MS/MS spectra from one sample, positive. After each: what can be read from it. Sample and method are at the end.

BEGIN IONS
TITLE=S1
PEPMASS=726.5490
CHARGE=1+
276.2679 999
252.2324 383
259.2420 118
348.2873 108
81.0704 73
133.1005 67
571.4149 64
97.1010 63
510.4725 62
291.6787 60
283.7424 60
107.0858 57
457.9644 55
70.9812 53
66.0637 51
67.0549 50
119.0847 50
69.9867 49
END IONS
Likely formula C41H75NO9 ([M+H]+, ion C41H76NO9+). tR 13.6 min.
Fragment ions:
- 276.2679 C19H34N+
- 259.2420 C19H31+
- 252.2324 C16H30NO+
- 133.1005 C10H13+
- 119.0847 C9H11+
- 107.0858 C8H11+
- 97.1010 C7H13+
- 81.0704 C6H9+
- 67.0549 C5H7+

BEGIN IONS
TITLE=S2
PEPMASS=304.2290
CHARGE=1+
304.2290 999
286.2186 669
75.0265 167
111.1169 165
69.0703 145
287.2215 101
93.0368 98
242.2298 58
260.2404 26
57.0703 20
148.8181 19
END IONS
Precursor loses H2O to 286.2186. Formula candidates: C16H34NO2S+, score 0.57. If right, neutral C16H33NO2S, [M+H]+. Under C16H34NO2S+: peaks explained: 286.2186 C16H32NOS+, 111.1169 C8H15+, 93.0368 C3H9OS+, 75.0265 C3H7S+, 69.0703 C5H9+. tR 13.7 min.

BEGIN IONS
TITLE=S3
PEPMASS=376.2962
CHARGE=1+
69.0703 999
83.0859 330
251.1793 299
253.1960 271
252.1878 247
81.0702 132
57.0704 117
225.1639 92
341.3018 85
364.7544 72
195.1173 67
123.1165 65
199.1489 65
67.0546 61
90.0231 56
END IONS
Tentatively the lipid FA 22:1 amide (C22H43NO, [M+K]+). This ion alone may not settle the call. tR 13.7 min.
Fragment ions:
- 123.1165 C9H15+
- 83.0859 C6H11+
- 81.0702 C6H9+
- 69.0703 C5H9+
- 67.0546 C5H7+
- 57.0704 C4H9+

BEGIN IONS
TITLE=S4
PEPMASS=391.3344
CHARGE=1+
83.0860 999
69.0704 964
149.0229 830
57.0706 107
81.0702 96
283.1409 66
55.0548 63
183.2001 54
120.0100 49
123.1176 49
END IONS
Best ion formula, uncertain: C29H43+. This ion alone may not settle the call. tR 13.7 min.
Fragment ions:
- 123.1176 C9H15+
- 83.0860 C6H11+
- 81.0702 C6H9+
- 69.0704 C5H9+
- 57.0706 C4H9+
- 55.0548 C4H7+

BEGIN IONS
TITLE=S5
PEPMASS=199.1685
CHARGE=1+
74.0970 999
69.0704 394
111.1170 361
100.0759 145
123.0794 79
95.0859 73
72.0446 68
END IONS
Likely formula C12H22O2 ([M+H]+, ion C12H23O2+). Some main peaks are unassigned, so the spectrum may be mixed. tR 13.7 min.

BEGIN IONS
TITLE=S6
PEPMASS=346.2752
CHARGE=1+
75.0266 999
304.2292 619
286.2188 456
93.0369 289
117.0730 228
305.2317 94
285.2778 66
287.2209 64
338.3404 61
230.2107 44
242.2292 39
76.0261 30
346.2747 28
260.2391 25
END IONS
Precursor loses C3H6 to 304.2292. Formula candidates: C19H40NO2S+, score 0.08. tR 13.8 min.

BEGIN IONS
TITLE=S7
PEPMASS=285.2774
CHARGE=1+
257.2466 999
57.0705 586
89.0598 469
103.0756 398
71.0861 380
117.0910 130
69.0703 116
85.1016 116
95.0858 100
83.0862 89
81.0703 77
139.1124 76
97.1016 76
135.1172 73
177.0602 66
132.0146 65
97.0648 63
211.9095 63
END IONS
Tentatively the lipid FA 16:0 ethyl ester (C18H36O2, [M+H]+). tR 13.8 min.
Fragment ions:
- 257.2466 C16H33O2+ (loss of C2H4)
- 139.1124 C9H15O+
- 135.1172 C10H15+
- 117.0910 C6H13O2+
- 103.0756 C5H11O2+
- 97.1016 C7H13+
- 97.0648 C6H9O+
- 95.0858 C7H11+
- 85.1016 C6H13+
- 83.0862 C6H11+
- 81.0703 C6H9+
- 71.0861 C5H11+
- 69.0703 C5H9+
- 57.0705 C4H9+

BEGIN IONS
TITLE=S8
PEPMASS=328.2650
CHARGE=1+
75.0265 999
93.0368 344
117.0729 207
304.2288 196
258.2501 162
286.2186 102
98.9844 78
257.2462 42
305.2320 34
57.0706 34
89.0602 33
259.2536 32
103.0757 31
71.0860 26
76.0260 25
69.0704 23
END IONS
Precursor loses C3H6 to 286.2186. Formula candidates: C19H38NOS+, score 0.18. tR 13.8 min.

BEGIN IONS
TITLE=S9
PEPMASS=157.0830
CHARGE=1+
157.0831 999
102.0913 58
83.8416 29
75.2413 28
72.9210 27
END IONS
Composition C6H14NaO3+; not identified further. This ion alone may not settle the call. tR 13.8 min.

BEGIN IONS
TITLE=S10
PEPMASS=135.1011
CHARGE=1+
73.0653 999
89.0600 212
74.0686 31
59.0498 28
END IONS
Likely 2-(2-Ethoxyethoxy)ethanol, CCOCCOCCO (C6H14O3, [M+H]+). Class: Organooxygen compounds. tR 13.8 min.
Fragment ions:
- 89.0600 C4H9O2+ (loss of C2H6O)
- 73.0653 C4H9O+ (*CCOCC)
Ranked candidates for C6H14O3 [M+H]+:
- 2-(2-Ethoxyethoxy)ethanol, CCOCCOCCO (80%)
- something else (20%)

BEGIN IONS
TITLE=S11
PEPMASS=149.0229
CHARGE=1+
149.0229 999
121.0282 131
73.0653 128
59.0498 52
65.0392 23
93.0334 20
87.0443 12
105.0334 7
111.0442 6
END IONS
Composition C8H5O3+; not identified further. tR 13.8 min.

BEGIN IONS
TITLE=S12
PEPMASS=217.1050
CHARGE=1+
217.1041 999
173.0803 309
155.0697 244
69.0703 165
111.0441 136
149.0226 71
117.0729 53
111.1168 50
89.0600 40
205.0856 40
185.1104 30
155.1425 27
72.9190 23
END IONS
Small ions: 111.1168 C8H15+, 89.0600 C4H9O2+. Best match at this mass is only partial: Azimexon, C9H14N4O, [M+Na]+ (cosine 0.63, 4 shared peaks). tR 13.9 min.

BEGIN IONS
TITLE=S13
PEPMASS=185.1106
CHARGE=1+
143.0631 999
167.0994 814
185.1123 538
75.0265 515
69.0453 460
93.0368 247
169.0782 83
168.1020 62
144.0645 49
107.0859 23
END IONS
Precursor loses H2O to 167.0994, C3H6 to 143.0631. Small ions: 69.0453 C3H5N2+. tR 13.9 min.

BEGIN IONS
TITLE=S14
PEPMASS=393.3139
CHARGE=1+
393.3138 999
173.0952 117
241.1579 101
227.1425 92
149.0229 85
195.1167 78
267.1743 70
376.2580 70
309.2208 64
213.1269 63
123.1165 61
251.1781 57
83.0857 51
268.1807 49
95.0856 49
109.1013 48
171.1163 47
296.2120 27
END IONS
Best ion formula, uncertain: C28H41O+. tR 13.9 min.
Fragment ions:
- 393.3138 C28H41O+ precursor
- 309.2208 C22H29O+ (loss of C6H12)
- 296.2120 C21H28O+•
- 268.1807 C19H24O+•
- 267.1743 C19H23O+
- 251.1781 C19H23+
- 241.1579 C17H21O+
- 227.1425 C16H19O+
- 213.1269 C15H17O+
- 195.1167 C15H15+
- 173.0952 C12H13O+
- 171.1163 C13H15+
- 123.1165 C9H15+
- 109.1013 C8H13+
- 95.0856 C7H11+
- 83.0857 C6H11+
Ranked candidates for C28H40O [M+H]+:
- Ergosta-4,6,8(14),22-tetraen-3-one, CC(C)C(C)C=CC(C)C1CCC2=C3C=CC4=CC(=O)CCC4(C)C3CCC21C (10%)
- something else (90%)

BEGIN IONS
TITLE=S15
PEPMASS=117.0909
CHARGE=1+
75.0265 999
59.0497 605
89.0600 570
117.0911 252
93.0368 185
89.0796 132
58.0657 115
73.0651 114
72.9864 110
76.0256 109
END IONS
Composition C6H13O2+; not identified further. A better scan would help confirm this. Some main peaks are unassigned, so the spectrum may be mixed. tR 13.9 min.

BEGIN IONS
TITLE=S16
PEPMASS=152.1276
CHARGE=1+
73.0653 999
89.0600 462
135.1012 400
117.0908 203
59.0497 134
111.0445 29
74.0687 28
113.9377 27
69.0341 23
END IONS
Likely 2-(2-Ethoxyethoxy)ethanol, CCOCCOCCO (C6H14O3, [M+NH4]+). Class: Organooxygen compounds. tR 13.9 min.
Fragment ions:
- 135.1012 C6H15O3+ (loss of NH3)
- 117.0908 C6H13O2+ (loss of H2O + NH3)
- 89.0600 C4H9O2+ (loss of C2H9NO)
- 73.0653 C4H9O+ (*CCOCC)
- 59.0497 C3H7O+ (loss of C3H11NO2)
Ranked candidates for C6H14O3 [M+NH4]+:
- 2-(2-Ethoxyethoxy)ethanol, CCOCCOCCO (81%)
- something else (19%)

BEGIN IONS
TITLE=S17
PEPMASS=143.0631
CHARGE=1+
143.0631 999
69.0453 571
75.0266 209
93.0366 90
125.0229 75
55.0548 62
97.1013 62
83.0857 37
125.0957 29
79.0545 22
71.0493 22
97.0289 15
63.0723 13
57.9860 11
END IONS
Likely formula C6H10N2S ([M+H]+, ion C6H11N2S+). A better scan would help confirm this. tR 13.9 min.
Fragment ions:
- 143.0631 C6H11N2S+ precursor
- 83.0857 C6H11+ (loss of N2S)
- 75.0266 C3H7S+ (loss of C3H4N2)
- 69.0453 C3H5N2+ (loss of C3H6S)
- 55.0548 C4H7+ (loss of C2H4N2S)
Ranked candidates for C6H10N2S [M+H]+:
- 3-imidazol-1-ylpropane-1-thiol, SCCCn1ccnc1 (43%)
- 1-imidazol-1-ylpropane-2-thiol, CC(S)Cn1ccnc1 (3%)
- something else (54%)

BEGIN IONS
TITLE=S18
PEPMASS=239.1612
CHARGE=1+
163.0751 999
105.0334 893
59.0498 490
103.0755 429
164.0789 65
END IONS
Best ion formula, uncertain: C12H24NaO3+. tR 13.9 min.

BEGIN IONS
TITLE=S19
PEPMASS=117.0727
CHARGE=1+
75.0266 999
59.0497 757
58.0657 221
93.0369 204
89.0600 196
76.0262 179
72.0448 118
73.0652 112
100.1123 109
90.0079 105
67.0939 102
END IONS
Composition C6H13S+; not identified further. A better scan would help confirm this. Some main peaks are unassigned, so the spectrum may be mixed. tR 13.9 min.

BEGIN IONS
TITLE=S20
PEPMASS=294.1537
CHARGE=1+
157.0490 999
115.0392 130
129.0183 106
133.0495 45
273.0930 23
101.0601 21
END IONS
Likely Triethyl citrate, CCOC(=O)CC(O)(CC(=O)OCC)C(=O)OCC (C12H20O7, [M+NH4]+). Class: Carboxylic acids and derivatives. tR 13.9 min.
Fragment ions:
- 157.0490 C7H9O4+
- 133.0495 C5H9O4+
- 129.0183 C5H5O4+
- 115.0392 C5H7O3+
Ranked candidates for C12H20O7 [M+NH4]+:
- Triethyl citrate, CCOC(=O)CC(O)(CC(=O)OCC)C(=O)OCC (87%)
- something else (13%)

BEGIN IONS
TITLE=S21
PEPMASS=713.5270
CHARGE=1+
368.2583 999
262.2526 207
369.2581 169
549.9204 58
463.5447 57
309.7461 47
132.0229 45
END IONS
Formula candidates: C39H73N2O9+, score 0.16. tR 13.9 min.

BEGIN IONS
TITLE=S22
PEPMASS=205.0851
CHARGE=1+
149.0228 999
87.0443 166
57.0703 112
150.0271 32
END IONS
Tentatively Monobutyl phthalate, CCCCOC(=O)c1ccccc1C(=O)O (C12H14O4, [M+H-H2O]+). tR 14.0 min.
Fragment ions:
- 149.0228 C8H5O3+ (loss of C4H8)
- 87.0443 C4H7O2+
- 57.0703 C4H9+
Ranked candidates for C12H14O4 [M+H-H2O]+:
- Monobutyl phthalate, CCCCOC(=O)c1ccccc1C(=O)O (66%)
- something else (34%)

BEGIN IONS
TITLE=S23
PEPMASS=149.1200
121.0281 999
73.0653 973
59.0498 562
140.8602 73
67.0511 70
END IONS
No confident match or formula. tR 14.0 min.

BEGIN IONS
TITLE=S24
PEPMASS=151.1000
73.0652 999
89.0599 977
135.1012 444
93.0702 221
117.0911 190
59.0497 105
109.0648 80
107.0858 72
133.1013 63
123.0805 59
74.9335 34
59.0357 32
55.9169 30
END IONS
Small ions: 123.0805 C8H11O+, 109.0648 C7H9O+, 107.0858 C8H11+, 93.0702 C7H9+. tR 14.0 min.

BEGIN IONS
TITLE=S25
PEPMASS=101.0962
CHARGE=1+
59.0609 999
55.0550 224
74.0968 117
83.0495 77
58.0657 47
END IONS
Best ion formula, uncertain: C6H13O+. A better scan would help confirm this. Some main peaks are unassigned, so the spectrum may be mixed. tR 14.0 min.

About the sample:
Listed for the study as a whole: Bacteria, Fungi
Mass spectrometer: Q Exactive Plus
Preparation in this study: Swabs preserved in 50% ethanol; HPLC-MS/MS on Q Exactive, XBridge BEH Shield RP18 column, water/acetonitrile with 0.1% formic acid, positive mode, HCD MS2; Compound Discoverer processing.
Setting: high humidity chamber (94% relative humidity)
Material: building material coupon swab
Study: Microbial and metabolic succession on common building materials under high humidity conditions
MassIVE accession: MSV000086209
